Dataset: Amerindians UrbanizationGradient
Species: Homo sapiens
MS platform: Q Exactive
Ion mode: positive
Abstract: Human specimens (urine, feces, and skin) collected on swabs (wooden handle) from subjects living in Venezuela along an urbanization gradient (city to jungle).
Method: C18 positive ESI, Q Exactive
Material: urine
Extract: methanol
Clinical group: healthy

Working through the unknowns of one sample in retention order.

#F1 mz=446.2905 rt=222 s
strong (>30%): 81.0701 [C6H9+] 93.0700 [C7H9+] 213.1639 [C16H21+] 307.2416 [C23H31+] 325.2526 [C23H33O+] 335.2370 [C24H31O+] 353.2480 [C24H33O2+] 371.2588 [C24H35O3+] 446.2906 [C26H40NO5+ (precursor)]
medium (5-30%): 76.0396 [C2H6NO2+] 95.0857 [C7H11+] 105.0701 [C8H9+] 107.0856 [C8H11+] 119.0855 [C9H11+] 121.1013 [C9H13+] 131.0856 [C10H11+] 133.1014 [C10H13+] 145.1014 [C11H13+] 147.1170 [C11H15+] 157.1015 [C12H13+] 159.1171 [C12H15+] 161.1327 [C12H17+] 173.1328 [C13H17+] 189.1638 [C14H21+] 197.1327 [C15H17+] 199.1482 [C15H19+] 201.1638 [C15H21+] 211.1480 [C16H19+] 215.1795 [C16H23+] 227.1441 [C16H19O+] 227.1794 [C17H23+] 235.1690 [C15H23O2+] 245.1537 [C16H21O2+] 317.2267 [C24H29+] 354.2516 410.2695 [C26H36NO3+]
Assignment: Ion formula probably C26H40NO5+.

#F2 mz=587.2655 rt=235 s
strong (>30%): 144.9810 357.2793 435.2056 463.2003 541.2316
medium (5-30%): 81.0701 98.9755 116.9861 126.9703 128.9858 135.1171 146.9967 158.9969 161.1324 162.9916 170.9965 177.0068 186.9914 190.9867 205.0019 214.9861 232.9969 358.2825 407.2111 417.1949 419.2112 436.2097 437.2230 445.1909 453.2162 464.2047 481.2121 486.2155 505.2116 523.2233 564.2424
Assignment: Low-mass fragments fit 161.1324 C12H17+, 135.1171 C10H15+, 81.0701 C6H9+.

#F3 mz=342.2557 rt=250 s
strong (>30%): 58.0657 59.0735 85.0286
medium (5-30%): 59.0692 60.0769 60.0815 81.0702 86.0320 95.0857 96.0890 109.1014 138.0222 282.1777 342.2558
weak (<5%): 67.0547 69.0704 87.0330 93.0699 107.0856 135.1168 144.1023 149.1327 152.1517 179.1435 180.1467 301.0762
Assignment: Low-mass fragments fit 109.1014 C8H13+, 95.0857 C7H11+, 85.0286 C4H5O2+, 81.0702 C6H9+, 60.0815 C3H10N+, 58.0657 C3H8N+. Often a marker: 85.0286 (the acylcarnitine marker); isomers are possible.

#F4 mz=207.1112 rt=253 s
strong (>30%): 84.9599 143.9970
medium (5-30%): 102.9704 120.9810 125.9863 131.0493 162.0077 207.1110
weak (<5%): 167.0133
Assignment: Ion formula probably C9H16N2NaO2+. This ion alone may not settle the call. Much of the strong signal is not assigned to this ion.

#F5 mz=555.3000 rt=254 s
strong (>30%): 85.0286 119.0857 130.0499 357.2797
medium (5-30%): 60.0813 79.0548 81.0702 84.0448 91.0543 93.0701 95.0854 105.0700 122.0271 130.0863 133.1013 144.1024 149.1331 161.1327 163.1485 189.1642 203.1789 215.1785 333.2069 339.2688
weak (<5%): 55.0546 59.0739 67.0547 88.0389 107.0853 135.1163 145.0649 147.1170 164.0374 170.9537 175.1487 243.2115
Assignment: Low-mass fragments fit 163.1485 C12H19+, 161.1327 C12H17+, 149.1331 C11H17+, 144.1024 C7H14NO2+, 133.1013 C10H13+, 130.0499 C5H8NO3+, 119.0857 C9H11+, 105.0700 C8H9+, 95.0854 C7H11+, 93.0701 C7H9+, 91.0543 C7H7+, 85.0286 C4H5O2+, 84.0448 C4H6NO+, 81.0702 C6H9+, 79.0548 C6H7+, 60.0813 C3H10N+. Often a marker: 91.0543 (benzyl or tropylium), 85.0286 (the acylcarnitine marker); isomers are possible.

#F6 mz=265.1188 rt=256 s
strong (>30%): 130.0501 [C5H8NO3+] 224.1249 233.1301
medium (5-30%): 81.0701 [C6H9+] 84.0446 [C4H6NO+] 91.0543 [C7H7+] 129.0659 [C5H9N2O2+] 136.0759 [C8H10NO+] 147.0766 [C5H11N2O3+] 206.1141 215.1195 232.1224 242.1353
weak (<5%): 83.0606 93.0701 95.0855 101.0712 102.0550 107.0857 131.0535 169.0698 170.0777 183.0855 197.1096 223.1163 236.1345 241.1271 265.1166 [C13H17N2O4+ (precursor)]
Assignment: Tentatively Phenylacetylglutamine, NC(=O)CCC(NC(=O)Cc1ccccc1)C(=O)O (C13H16N2O4, [M+H]+). Likely class: Carboxylic acids and derivatives.
Chance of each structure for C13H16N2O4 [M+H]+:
- Phenylacetylglutamine, NC(=O)CCC(NC(=O)Cc1ccccc1)C(=O)O: 0.56
- none of these: 0.44

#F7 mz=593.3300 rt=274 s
strong (>30%): 85.0287 [C4H5O2+] 593.3254
medium (5-30%): 60.0813 [C3H10N+] 79.0547 [C6H7+] 95.0857 [C7H11+] 117.0701 [C9H9+] 119.0854 [C9H11+] 130.0864 [C6H12NO2+] 140.0687 144.1022 [C7H14NO2+] 180.1012
weak (<5%): 57.0669 66.9854 69.0704 81.0701 [C6H9+] 91.0545 [C7H7+] 93.0699 [C7H9+] 105.0698 [C8H9+] 107.0851 [C8H11+] 121.1021 [C9H13+]
Assignment: Ion formula probably C33H45N4O6+. A better scan would help confirm this.
Chance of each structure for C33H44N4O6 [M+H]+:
- Urobilinogen, CCC1=C(C)C(Cc2[nH]c(Cc3[nH]c(CC4NC(=O)C(C)=C4CC)c(C)c3CCC(=O)O)c(CCC(=O)O)c2C)NC1=O: 0.37
- CCC1=C(C)C(Cc2[nH]c(Cc3[nH]c(CC4NC(=O)C(CC)=C4C)c(C)c3CCC(=O)O)c(CCC(=O)O)c2C)NC1=O: 0.03
- none of these: 0.60

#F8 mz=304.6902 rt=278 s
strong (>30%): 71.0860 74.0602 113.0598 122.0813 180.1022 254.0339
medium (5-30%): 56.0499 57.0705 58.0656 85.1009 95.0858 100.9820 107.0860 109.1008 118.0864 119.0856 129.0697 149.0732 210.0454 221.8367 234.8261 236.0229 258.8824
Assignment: Low-mass fragments fit 95.0858 C7H11+, 85.1009 C6H13+, 74.0602 C3H8NO+, 71.0860 C5H11+, 58.0656 C3H8N+, 57.0705 C4H9+, 56.0499 C3H6N+.

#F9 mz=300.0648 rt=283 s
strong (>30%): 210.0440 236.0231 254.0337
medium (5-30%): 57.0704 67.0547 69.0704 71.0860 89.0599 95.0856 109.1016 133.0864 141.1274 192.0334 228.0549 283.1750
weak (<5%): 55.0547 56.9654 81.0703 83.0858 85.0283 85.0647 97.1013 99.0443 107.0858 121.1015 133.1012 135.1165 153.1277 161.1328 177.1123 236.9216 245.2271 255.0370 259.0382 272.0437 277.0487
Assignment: Low-mass fragments fit 109.1016 C8H13+, 95.0856 C7H11+, 89.0599 C4H9O2+, 71.0860 C5H11+, 69.0704 C5H9+, 67.0547 C5H7+, 57.0704 C4H9+. Often a marker: 89.0599 (polyethylene glycol unit); isomers are possible. Formula candidates: C12H15NO6P+ 0.08.

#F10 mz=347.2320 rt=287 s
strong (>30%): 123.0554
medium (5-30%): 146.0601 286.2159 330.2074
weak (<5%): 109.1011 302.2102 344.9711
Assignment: Formula candidates: C20H31N2O3+ 0.87; C18H32N2NaO3+ 0.12. The first would be C20H30N2O3 as [M+H]+. Under C20H31N2O3+: peaks explained: 330.2074 C20H28NO3+, 286.2159 C19H28NO+, 146.0601 C9H8NO+, 123.0554 C6H7N2O+.

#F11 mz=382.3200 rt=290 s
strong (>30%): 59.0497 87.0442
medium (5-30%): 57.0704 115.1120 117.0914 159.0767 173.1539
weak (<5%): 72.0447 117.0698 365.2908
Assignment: Low-mass fragments fit 159.0767 C6H11N2O3+, 117.0914 C6H13O2+, 115.1120 C7H15O+, 87.0442 C4H7O2+, 59.0497 C3H7O+, 57.0704 C4H9+.

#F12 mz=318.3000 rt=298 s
strong (>30%): 270.2789 [C17H36NO+] 318.3001 [C18H40NO3+ (precursor)]
medium (5-30%): 57.0705 [C4H9+] 81.0700 [C6H9+] 88.0759 [C4H10NO+] 91.0545 [C7H7+] 95.0855 [C7H11+] 109.1013 [C8H13+] 118.0860 [C5H12NO2+] 122.0813 [C4H12NO3+] 123.1167 [C9H15+] 146.0603 149.0969 210.0443 254.0334
weak (<5%): 55.0547 [C4H7+] 56.0500 [C3H6N+] 58.0657 [C3H8N+] 67.0548 [C5H7+] 69.0705 [C5H9+] 71.0498 [C4H7O+] 83.0863 [C6H11+] 107.0857 [C8H11+] 108.8439 121.1011 [C9H13+] 151.1994 162.1752 188.0655 236.0225
Assignment: Ion formula probably C18H40NO3+.

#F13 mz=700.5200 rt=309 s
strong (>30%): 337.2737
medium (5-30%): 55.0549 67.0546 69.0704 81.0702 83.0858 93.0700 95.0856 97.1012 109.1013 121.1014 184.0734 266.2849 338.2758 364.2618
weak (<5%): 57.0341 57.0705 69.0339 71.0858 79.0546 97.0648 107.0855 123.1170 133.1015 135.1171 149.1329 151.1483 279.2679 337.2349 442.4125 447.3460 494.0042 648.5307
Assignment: Low-mass fragments fit 121.1014 C9H13+, 109.1013 C8H13+, 97.1012 C7H13+, 95.0856 C7H11+, 93.0700 C7H9+, 83.0858 C6H11+, 81.0702 C6H9+, 69.0704 C5H9+, 67.0546 C5H7+, 55.0549 C4H7+.

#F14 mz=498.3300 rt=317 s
strong (>30%): 87.0442 [C4H7O2+]
medium (5-30%): 59.0497 [C3H7O+] 89.0600 [C4H9O2+] 101.0712 133.0859 [C6H13O3+] 242.2839 [C16H36N+]
weak (<5%): 57.0705 71.0859 177.1117 203.1284 327.2008
Assignment: Ion formula probably C23H48NO10+. A better scan would help confirm this.

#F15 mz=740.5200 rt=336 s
strong (>30%): 57.0705 [C4H9+] 59.0497 [C3H7O+] 71.0859 [C5H11+] 81.0701 [C6H9+] 95.0856 [C7H11+] 120.9662 164.0085 [C2H8NNaO4P+] 313.2731 [C19H37O3+] 599.5031 [C37H68NaO4+]
medium (5-30%): 55.0548 [C4H7+] 67.0547 [C5H7+] 69.0703 [C5H9+] 79.0544 [C6H7+] 83.0857 [C6H11+] 85.1015 [C6H13+] 87.0440 [C4H7O2+] 91.0543 [C7H7+] 93.0699 [C7H9+] 97.1012 [C7H13+] 105.0702 [C8H9+] 107.0856 [C8H11+] 109.1011 [C8H13+] 117.0912 [C6H13O2+] 119.0857 [C9H11+] 121.1011 [C9H13+] 123.1167 [C9H15+] 133.1011 [C10H13+] 203.1796 [C15H23+] 447.3473 577.5228 [C37H69O4+] 600.5067 697.4801 [C37H71NaO8P+]
weak (<5%): 57.0340 [C3H5O+] 117.0701 131.0858 [C10H11+] 147.1169
Assignment: C39H76NNaO8P+; most likely C39H76NO8P as [M+Na]+. No structure assigned. Likely class: Glycerophospholipids.

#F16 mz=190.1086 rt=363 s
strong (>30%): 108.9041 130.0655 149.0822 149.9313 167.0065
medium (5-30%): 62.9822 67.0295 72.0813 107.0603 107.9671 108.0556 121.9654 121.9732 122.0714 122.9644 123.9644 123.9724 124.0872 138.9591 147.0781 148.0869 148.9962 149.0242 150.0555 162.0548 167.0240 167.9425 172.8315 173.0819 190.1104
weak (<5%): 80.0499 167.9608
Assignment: Ion formula C9H12N5+; adduct and structure open. A better scan would help confirm this.
